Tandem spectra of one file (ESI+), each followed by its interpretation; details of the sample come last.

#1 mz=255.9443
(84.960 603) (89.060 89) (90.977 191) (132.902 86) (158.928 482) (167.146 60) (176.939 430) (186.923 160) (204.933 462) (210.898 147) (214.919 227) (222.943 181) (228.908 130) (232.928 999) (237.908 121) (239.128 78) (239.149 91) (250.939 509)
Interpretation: Reads as inorganic or metal-containing ion. Estimated probability 0.80. RT 0.6 min.

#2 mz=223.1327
(83.050 331)(C5H7O+) (93.070 199)(C7H9+) (95.086 177)(C7H11+) (111.081 351)(C7H11O+) (121.065 239)(C8H9O+) (139.076 238)(C8H11O2+ loss of C5H8O) (159.117 178)(C12H15+ loss of CH2O2 + H2O) (163.112 165)(C11H15O+ loss of C2H4O2) (165.091 307)(C10H13O2+ loss of C3H6O) (176.981 719) (177.127 191)(C12H17O+ loss of CH2O2) (181.122 183)(C11H17O2+ loss of C2H2O) (187.112 171)(C13H15O+ loss of 2 H2O) (194.992 147) (199.996 937) (200.016 298) (205.122 350)(C13H17O2+ loss of H2O) (223.133 999)(C13H19O3+ (precursor))
Interpretation: Likely formula C13H18O3 ([M+H]+, ion C13H19O3+). Estimated probability 0.72. RT 1.6 min.

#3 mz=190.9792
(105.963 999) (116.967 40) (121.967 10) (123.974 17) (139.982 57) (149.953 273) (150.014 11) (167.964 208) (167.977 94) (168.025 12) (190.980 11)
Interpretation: Reads as inorganic or metal-containing ion. Estimated probability 0.80. RT 2.4 min.

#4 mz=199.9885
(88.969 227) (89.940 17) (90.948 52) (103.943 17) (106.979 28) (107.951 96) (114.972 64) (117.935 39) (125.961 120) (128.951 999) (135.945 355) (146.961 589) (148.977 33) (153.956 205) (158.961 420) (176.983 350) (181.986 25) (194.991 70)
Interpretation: Reads as inorganic or metal-containing ion. Estimated probability 0.80. RT 0.4 min.

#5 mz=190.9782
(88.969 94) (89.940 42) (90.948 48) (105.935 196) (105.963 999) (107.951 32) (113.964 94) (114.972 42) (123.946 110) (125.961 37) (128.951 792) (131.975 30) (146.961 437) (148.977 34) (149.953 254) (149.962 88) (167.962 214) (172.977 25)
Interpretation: Reads as inorganic or metal-containing ion. Estimated probability 0.80. RT 0.3 min.

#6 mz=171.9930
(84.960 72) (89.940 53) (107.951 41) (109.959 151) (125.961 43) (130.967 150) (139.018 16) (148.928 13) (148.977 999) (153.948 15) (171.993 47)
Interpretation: Reads as inorganic or metal-containing ion. Estimated probability 0.80. RT 1.0 min.

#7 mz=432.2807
(87.045 56)(C4H7O2+) (89.060 999)(C4H9O2+ from *CCOCCO) (107.071 14) (131.070 25) (133.086 736)(C6H13O3+ from *CCOCCOCCO) (177.112 221)(C8H17O4+ from *CCOCCOCCOCCO) (221.138 36) (239.149 12) (283.175 20) (327.201 29) (371.228 23) (415.254 250)(C18H39O10+ loss of NH3) (432.281 11)(C18H42NO10+ (precursor))
Interpretation: [M+NH4]+ of C18H38O10, probably Nonaethylene glycol, OCCOCCOCCOCCOCCOCCOCCOCCOCCO. Estimated probability 0.88. RT 2.4 min.
Ranked candidates for C18H38O10 [M+NH4]+: Nonaethylene glycol, OCCOCCOCCOCCOCCOCCOCCOCCOCCO, p=88%; something else, p=12%

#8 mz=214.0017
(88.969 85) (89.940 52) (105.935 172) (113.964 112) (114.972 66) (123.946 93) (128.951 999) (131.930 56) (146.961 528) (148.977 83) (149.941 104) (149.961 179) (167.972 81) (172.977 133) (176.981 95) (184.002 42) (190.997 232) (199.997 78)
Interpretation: Reads as inorganic or metal-containing ion. Estimated probability 0.80. RT 0.3 min.

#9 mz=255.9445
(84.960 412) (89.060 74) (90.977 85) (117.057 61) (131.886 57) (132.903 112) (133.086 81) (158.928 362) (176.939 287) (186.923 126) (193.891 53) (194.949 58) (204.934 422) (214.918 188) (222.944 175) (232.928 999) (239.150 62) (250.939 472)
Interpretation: Reads as inorganic or metal-containing ion. Estimated probability 0.80. RT 2.3 min.

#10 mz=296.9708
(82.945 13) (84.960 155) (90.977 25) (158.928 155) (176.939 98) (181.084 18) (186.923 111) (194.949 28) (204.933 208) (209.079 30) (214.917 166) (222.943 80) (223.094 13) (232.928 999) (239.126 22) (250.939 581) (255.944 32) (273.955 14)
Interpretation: Reads as inorganic or metal-containing ion. Estimated probability 0.80. RT 2.3 min.

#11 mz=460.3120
(83.967 43) (89.060 999)(C4H9O2+) (90.977 84) (130.866 38) (133.086 806)(C6H13O3+) (177.113 225)(C8H17O4+) (221.138 57) (256.905 44) (324.893 103) (415.254 486)(C18H39O10+ loss of C2H7N) (460.312 186)(C20H46NO10+ (precursor))
Interpretation: Tentatively PEG-10EO, CCOCCOCCOCCOCCOCCOCCOCCOCCOCCO (C20H42O10, [M+NH4]+). Estimated probability 0.53. RT 2.4 min.
Ranked candidates for C20H42O10 [M+NH4]+: PEG-10EO, CCOCCOCCOCCOCCOCCOCCOCCOCCOCCO, p=53%; something else, p=47%

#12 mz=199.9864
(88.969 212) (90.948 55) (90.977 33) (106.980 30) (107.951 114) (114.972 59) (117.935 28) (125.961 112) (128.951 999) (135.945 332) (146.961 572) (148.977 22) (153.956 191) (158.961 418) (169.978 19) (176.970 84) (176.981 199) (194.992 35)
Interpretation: Reads as inorganic or metal-containing ion. Estimated probability 0.80. RT 1.9 min.

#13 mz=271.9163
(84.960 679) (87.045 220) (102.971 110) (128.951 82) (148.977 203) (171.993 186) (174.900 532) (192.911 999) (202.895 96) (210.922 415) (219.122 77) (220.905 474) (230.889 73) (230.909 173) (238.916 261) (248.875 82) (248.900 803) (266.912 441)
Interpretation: Reads as inorganic or metal-containing ion. Estimated probability 0.80. RT 1.8 min.

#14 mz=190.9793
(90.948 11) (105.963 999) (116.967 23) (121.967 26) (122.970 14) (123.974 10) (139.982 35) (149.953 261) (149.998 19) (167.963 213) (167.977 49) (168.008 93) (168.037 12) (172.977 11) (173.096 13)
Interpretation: Reads as inorganic or metal-containing ion. Estimated probability 0.80. RT 0.9 min.

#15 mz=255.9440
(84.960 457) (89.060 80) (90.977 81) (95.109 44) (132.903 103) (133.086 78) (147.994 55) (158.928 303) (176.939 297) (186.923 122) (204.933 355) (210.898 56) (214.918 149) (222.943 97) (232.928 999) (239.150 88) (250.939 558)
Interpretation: Reads as inorganic or metal-containing ion. Estimated probability 0.80. RT 2.0 min.

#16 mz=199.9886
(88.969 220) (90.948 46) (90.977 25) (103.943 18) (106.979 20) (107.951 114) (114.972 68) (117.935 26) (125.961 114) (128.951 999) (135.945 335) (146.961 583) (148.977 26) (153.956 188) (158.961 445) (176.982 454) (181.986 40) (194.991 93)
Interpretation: Reads as inorganic or metal-containing ion. Estimated probability 0.80. RT 1.5 min.

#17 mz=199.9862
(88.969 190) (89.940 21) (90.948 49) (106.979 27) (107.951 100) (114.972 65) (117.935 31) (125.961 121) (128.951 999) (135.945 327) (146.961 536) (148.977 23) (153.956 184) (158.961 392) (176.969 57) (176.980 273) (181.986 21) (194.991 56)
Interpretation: Reads as inorganic or metal-containing ion. Estimated probability 0.80. RT 0.5 min.

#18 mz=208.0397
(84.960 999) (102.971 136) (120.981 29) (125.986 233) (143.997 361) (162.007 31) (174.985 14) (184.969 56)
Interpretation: Probably not a sample metabolite as such: calcium adduct ion, CaC7H10N3O2+. Estimated probability 0.80. RT 0.5 min.

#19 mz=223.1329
(83.050 369)(C5H7O+) (93.070 252)(C7H9+) (95.086 192)(C7H11+) (111.081 299)(C7H11O+) (121.065 352)(C8H9O+) (135.117 174)(C10H15+ loss of C3H4O3) (139.075 244)(C8H11O2+ loss of C5H8O) (159.117 228)(C12H15+ loss of CH2O2 + H2O) (163.112 262)(C11H15O+ loss of C2H4O2) (165.091 333)(C10H13O2+ loss of C3H6O) (176.981 874) (177.128 181)(C12H17O+ loss of CH2O2) (181.122 223)(C11H17O2+ loss of C2H2O) (187.112 222)(C13H15O+ loss of 2 H2O) (199.996 905) (200.017 344) (205.123 488)(C13H17O2+ loss of H2O) (223.133 999)(C13H19O3+ (precursor))
Interpretation: Likely formula C13H18O3 ([M+H]+, ion C13H19O3+). Estimated probability 0.72. RT 0.7 min.

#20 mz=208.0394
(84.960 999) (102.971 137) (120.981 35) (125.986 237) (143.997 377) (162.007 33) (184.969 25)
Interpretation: Probably not a sample metabolite as such: calcium adduct ion, CaC7H10N3O2+. Estimated probability 0.80. RT 1.8 min.

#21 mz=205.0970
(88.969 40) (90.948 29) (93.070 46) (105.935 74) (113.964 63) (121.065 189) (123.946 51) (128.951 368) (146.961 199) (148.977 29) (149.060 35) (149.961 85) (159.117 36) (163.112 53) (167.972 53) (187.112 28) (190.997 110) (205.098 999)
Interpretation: Tentative composition C11H13N2O2+. The call may need more than this one scan. RT 0.3 min.

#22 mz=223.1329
(83.050 376)(C5H7O+) (93.070 254)(C7H9+) (95.086 214)(C7H11+) (111.081 323)(C7H11O+) (121.065 356)(C8H9O+) (135.117 177)(C10H15+ loss of C3H4O3) (139.075 238)(C8H11O2+ loss of C5H8O) (159.117 204)(C12H15+ loss of CH2O2 + H2O) (163.112 200)(C11H15O+ loss of C2H4O2) (165.091 293)(C10H13O2+ loss of C3H6O) (176.981 429) (177.128 181)(C12H17O+ loss of CH2O2) (181.122 203)(C11H17O2+ loss of C2H2O) (187.111 182) (199.996 463) (200.017 149) (205.122 469)(C13H17O2+ loss of H2O) (223.133 999)(C13H19O3+ (precursor))
Interpretation: Likely formula C13H18O3 ([M+H]+, ion C13H19O3+). Estimated probability 0.71. RT 1.1 min.

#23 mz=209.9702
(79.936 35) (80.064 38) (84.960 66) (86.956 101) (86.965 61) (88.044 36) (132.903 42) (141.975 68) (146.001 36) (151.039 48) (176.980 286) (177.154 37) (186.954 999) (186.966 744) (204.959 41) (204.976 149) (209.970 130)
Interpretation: Reads as inorganic or metal-containing ion. Estimated probability 0.80. RT 0.9 min.

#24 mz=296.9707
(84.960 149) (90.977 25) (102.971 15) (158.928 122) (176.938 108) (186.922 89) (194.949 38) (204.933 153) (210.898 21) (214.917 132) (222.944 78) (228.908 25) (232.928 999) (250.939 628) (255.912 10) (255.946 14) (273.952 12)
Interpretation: Reads as inorganic or metal-containing ion. Estimated probability 0.80. RT 1.9 min.

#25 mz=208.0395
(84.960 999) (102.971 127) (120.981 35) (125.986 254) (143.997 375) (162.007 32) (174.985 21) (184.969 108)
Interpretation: Probably not a sample metabolite as such: calcium adduct ion, CaC7H10N3O2+. Estimated probability 0.80. RT 1.4 min.

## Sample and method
MS platform: Q Exactive
Study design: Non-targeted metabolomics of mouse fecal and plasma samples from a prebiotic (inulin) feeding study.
Run type: blank
Dataset: Plasma and Fecal Samples
